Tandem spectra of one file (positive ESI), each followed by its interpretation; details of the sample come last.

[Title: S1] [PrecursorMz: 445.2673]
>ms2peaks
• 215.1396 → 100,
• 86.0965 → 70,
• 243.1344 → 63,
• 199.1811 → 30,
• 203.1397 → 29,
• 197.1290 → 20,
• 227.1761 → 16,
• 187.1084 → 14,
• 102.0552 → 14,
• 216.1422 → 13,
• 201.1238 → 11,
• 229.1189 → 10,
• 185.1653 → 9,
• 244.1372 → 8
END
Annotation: C20H37N4O7+; most likely C20H36N4O7 as [M+H]+. No structure assigned. Estimated probability 0.82. Retention 179 s.
Peak assignments: 86.0965 C5H12N+; 102.0552 C4H8NO2+; 185.1653 C10H21N2O+; 187.1084 C8H15N2O3+; 197.1290 C10H17N2O2+; 199.1811 C11H23N2O+; 201.1238 C9H17N2O3+; 203.1397 C9H19N2O3+; 215.1396 C10H19N2O3+; 227.1761 C12H23N2O2+; 229.1189 C10H17N2O4+; 243.1344 C11H19N2O4+

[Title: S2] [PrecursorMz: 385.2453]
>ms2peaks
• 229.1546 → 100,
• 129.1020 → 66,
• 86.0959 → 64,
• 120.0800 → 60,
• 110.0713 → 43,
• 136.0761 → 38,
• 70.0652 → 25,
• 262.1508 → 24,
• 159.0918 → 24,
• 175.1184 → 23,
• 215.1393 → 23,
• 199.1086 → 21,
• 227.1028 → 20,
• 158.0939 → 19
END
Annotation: Ion formula probably C18H33N4O5+. Estimated probability 0.70. Retention 178 s.
Peak assignments: 70.0652 C4H8N+; 86.0959 C5H12N+; 110.0713 C5H8N3+; 159.0918 C10H11N2+; 199.1086 C9H15N2O3+; 215.1393 C10H19N2O3+; 227.1028 C10H15N2O4+; 229.1546 C11H21N2O3+

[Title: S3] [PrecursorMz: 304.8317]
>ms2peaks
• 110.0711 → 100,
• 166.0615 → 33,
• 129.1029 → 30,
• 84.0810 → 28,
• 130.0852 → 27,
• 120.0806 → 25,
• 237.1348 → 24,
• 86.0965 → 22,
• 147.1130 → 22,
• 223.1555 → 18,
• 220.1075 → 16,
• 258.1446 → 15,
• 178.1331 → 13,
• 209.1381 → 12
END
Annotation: Low-mass fragments fit 86.0965 C5H12N+, 84.0810 C5H10N+. Possible markers: 86.0965 (leucine or isoleucine immonium), 84.0810 (lysine or pipecolate immonium). Retention 176 s.

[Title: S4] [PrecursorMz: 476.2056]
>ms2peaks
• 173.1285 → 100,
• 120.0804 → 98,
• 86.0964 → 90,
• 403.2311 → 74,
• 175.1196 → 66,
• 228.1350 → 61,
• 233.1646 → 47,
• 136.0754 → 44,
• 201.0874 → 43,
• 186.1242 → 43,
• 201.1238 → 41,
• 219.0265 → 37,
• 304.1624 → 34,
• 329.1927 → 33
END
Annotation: Ion formula probably C23H30N3O8+. This ion alone may not settle the call. Estimated probability 0.71. Retention 179 s.
Peak assignments: 86.0964 C5H12N+; 173.1285 C8H17N2O2+; 186.1242 C8H16N3O2+; 201.0874 C8H13N2O4+; 201.1238 C9H17N2O3+; 228.1350 C10H18N3O3+; 233.1646 C14H21N2O+

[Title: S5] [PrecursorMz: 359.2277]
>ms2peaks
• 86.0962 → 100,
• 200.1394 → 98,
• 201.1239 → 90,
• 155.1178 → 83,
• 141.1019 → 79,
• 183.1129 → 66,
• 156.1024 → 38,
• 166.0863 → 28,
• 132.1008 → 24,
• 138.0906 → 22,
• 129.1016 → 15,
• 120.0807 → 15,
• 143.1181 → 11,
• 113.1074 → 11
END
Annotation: Tentatively Asn-Ile-Leu, CCC(C)C(NC(=O)C(N)CC(N)=O)C(=O)NC(CC(C)C)C(=O)O or a related isomer (C16H30N4O5, [M+H]+). Likely class: Polypeptides. Estimated probability 0.52. Retention 178 s.
Peak assignments: 86.0962 C5H12N+; 113.1074 C6H13N2+; 132.1008 C6H14NO2+; 138.0906 C8H12NO+; 141.1019 C7H13N2O+; 143.1181 C7H15N2O+; 155.1178 C8H15N2O+; 156.1024 C8H14NO2+; 166.0863 C9H12NO2+; 183.1129 C9H15N2O2+; 200.1394 C9H18N3O2+; 201.1239 C9H17N2O3+

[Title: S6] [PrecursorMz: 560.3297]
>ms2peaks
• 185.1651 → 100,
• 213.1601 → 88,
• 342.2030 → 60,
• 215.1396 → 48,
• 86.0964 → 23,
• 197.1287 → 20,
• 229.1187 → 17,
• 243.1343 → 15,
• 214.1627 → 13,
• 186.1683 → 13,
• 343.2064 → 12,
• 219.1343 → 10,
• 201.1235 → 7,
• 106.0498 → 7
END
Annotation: Tentatively CCC(C)C(NC(=O)C(NC(=O)C(CC(C)C)NC(=O)C(N)CCC(=O)O)C(C)C)C(=O)NC(CO)C(=O)O or a related isomer (C25H45N5O9, [M+H]+). Estimated probability 0.52. Retention 176 s.
Peak assignments: 86.0964 C5H12N+; 106.0498 C3H8NO3+; 185.1651 C10H21N2O+; 197.1287 C10H17N2O2+; 201.1235 C9H17N2O3+; 213.1601 C11H21N2O2+; 215.1396 C10H19N2O3+; 219.1343 C9H19N2O4+; 229.1187 C10H17N2O4+; 243.1343 C11H19N2O4+; 342.2030 C16H28N3O5+

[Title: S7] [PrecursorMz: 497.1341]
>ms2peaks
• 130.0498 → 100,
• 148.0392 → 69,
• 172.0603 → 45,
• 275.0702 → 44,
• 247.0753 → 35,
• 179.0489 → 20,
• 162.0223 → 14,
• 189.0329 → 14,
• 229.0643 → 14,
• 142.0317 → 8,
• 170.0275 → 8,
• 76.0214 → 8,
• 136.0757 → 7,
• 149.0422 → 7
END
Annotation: C20H25N4O9S+; most likely C20H24N4O9S as [M+H]+. No structure assigned. Estimated probability 0.80. Retention 176 s.
Peak assignments: 76.0214 C2H6NS+; 130.0498 C5H8NO3+; 142.0317 C6H8NOS+; 148.0392 C8H6NO2+; 162.0223 C5H8NO3S+; 172.0603 C7H10NO4+
Ranked candidates for C20H24N4O9S [M+H]+: CC(=O)NC(CCC(=O)NC(CSC(=O)c1ccccc1NC=O)C(=O)NCC(=O)O)C(=O)O (in silico): 0.10; something else: 0.90

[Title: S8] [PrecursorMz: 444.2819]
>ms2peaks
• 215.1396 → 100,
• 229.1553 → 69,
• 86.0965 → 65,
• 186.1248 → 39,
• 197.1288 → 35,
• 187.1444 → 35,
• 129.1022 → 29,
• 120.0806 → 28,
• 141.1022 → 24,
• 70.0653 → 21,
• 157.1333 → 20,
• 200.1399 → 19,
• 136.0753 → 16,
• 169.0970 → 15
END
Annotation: C20H38N5O6+; most likely C20H37N5O6 as [M+H]+. No structure assigned. This scan alone may not settle the call. Estimated probability 0.79. Retention 174 s.
Peak assignments: 70.0653 C4H8N+; 86.0965 C5H12N+; 141.1022 C7H13N2O+; 157.1333 C8H17N2O+; 169.0970 C8H13N2O2+; 186.1248 C8H16N3O2+; 187.1444 C9H19N2O2+; 197.1288 C10H17N2O2+; 200.1399 C9H18N3O2+; 215.1396 C10H19N2O3+; 229.1553 C11H21N2O3+

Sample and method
Organism: Mus musculus
Mass spectrometer: impact
Study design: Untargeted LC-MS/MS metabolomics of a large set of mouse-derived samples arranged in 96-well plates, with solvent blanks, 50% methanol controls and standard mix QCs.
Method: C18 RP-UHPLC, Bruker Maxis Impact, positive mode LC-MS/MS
Keywords: GNPS, Metabolomics, mus musculus
